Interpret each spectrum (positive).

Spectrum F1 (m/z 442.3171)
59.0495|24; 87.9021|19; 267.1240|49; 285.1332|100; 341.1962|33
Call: Tentative formulas, best first: C24H44NO6+ 0.37. Low-mass fragments fit 59.0495 C3H7O+.

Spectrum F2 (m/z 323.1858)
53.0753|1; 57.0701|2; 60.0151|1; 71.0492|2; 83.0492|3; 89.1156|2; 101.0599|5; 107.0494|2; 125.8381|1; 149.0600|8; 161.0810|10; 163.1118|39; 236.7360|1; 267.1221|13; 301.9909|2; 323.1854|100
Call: Best ion formula, uncertain: C18H27O5+.
Structure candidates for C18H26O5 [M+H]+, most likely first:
  CC(C)(C)c1cc(CCC(=O)OCC2(CO)COC2)ccc1O (in silico): 0.14
  other: 0.86
Fragment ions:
  57.0701 C4H9+
  71.0492 C4H7O+
  83.0492 C5H7O+
  101.0599 C5H9O2+
  107.0494 C7H7O+
  149.0600 C9H9O2+
  161.0810 C7H13O4+
  163.1118 C11H15O+
  267.1221 C14H19O5+ (C4H8 lost)
  323.1854 precursor

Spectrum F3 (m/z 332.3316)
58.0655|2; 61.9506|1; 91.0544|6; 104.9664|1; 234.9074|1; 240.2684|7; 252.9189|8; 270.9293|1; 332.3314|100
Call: Ion formula C23H42N+; adduct and structure open. Likely class: Benzene and substituted derivatives.
Fragment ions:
  58.0655 C3H8N+
  91.0544 C7H7+
  240.2684 C16H34N+ (C7H8 lost)
  332.3314 precursor

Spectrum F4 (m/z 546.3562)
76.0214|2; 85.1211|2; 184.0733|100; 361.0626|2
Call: Tentatively the lipid LPC 20:3 (C28H52NO7P, [M+H]+).
Fragment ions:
  184.0733 C5H15NO4P+

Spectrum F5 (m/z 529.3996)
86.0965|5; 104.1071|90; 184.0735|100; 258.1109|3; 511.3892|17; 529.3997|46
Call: Tentative formulas, best first: C32H53N2O4+ 0.81. If right, neutral C32H52N2O4, [M+H]+. Under C32H53N2O4+: fragment formulas: 511.3892 C32H51N2O3+, 104.1071 C5H14NO+, 86.0965 C5H12N+. Precursor loses H2O to 511.3892.

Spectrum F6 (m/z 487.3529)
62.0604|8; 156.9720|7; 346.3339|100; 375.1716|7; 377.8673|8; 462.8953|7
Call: Tentative formulas, best first: C29H47N2O4+ 0.10. Precursor loses C2H8NO4P to 346.3339. Low-mass fragments fit 62.0604 C2H8NO+.

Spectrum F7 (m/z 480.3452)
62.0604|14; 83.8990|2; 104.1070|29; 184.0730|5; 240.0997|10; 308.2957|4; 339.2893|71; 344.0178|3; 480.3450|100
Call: Likely formula C24H50NO6P ([M+H]+, ion C24H51NO6P+). Likely class: Glycerophospholipids.
Fragment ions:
  62.0604 C2H8NO+
  104.1070 C5H14NO+
  184.0730 C5H15NO4P+
  240.0997 C8H19NO5P+
  308.2957 C20H38NO+
  339.2893 C21H39O3+
  480.3450 precursor

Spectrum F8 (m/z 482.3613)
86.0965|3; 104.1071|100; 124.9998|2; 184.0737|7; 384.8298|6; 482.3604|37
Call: Likely formula C24H52NO6P ([M+H]+, ion C24H53NO6P+). Likely class: Glycerophospholipids.
Fragment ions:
  104.1071 C5H14NO+
  184.0737 C5H15NO4P+
  482.3604 precursor

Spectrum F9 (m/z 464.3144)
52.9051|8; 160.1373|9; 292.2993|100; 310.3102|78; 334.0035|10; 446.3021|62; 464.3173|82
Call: Tentative formulas, best first: C23H47NO6P+ 0.83. If right, neutral C23H46NO6P, [M+H]+. Under C23H47NO6P+: fragment formulas: 446.3021 C23H45NO5P+, 310.3102 C20H40NO+, 292.2993 C20H38N+.

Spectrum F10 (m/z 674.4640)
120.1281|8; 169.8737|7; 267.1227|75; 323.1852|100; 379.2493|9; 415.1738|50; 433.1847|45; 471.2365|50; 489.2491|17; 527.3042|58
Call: Best ion formula, uncertain: C39H64NO8+.
Structure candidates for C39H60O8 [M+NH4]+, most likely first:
  CC(C)(C)c1cc(CCC(=O)OCC(CO)(CO)COC(=O)CCc2cc(C(C)(C)C)c(O)c(C(C)(C)C)c2)cc(C(C)(C)C)c1O: 0.47
  other: 0.53
Fragment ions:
  267.1227 C14H19O5+
  323.1852 C18H27O5+
  379.2493 C22H35O5+
  433.1847 C23H29O8+
  489.2491 C27H37O8+

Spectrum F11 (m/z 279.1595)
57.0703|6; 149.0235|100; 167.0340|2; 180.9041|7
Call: Likely formula C16H22O4 ([M+H]+, ion C16H23O4+). Likely class: Benzene and substituted derivatives.
Structure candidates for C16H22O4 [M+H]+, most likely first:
  Dibutyl phthalate, CCCCOC(=O)c1ccccc1C(=O)OCCCC: 0.47
  Octyl hydrogen phthalate, CCCCCCCCOC(=O)c1ccccc1C(=O)O: 0.09
  Diisobutyl phthalate, CC(C)COC(=O)c1ccccc1C(=O)OCC(C)C: 0.07
  other: 0.37
Fragment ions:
  57.0703 C4H9+
  149.0235 C8H5O3+

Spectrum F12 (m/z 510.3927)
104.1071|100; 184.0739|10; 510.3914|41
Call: Likely the lipid LPC O-18:0 (C26H56NO6P, [M+H]+).
Fragment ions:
  104.1071 C5H14NO+
  184.0739 C5H15NO4P+
  510.3914 precursor

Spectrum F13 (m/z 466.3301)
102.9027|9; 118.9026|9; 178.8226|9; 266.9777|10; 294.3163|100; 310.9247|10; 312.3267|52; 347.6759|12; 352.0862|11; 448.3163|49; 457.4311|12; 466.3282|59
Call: Best ion formula, uncertain: C23H49NO6P+. This spectrum alone may not be enough to confirm it.
Fragment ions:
  294.3163 C20H40N+
  312.3267 C20H42NO+
  466.3282 precursor

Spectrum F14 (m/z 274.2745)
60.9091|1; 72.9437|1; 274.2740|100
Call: Ion formula C16H36NO2+; adduct and structure open. A better scan would help confirm this.

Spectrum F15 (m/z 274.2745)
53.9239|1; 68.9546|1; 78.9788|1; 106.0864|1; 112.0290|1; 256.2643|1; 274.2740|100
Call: Ion formula C16H36NO2+; adduct and structure open.

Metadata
Species: Homo sapiens
MS platform: Thermo Q Exactive Orbitrap
Study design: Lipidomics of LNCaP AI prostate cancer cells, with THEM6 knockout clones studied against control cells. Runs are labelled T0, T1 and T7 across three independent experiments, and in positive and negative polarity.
Method: positive polarity, reversed-phase C18
Strain: LNCaP AI
Extract: butanol-methanol (1:1)
Material: LNCaP AI cells
Sample: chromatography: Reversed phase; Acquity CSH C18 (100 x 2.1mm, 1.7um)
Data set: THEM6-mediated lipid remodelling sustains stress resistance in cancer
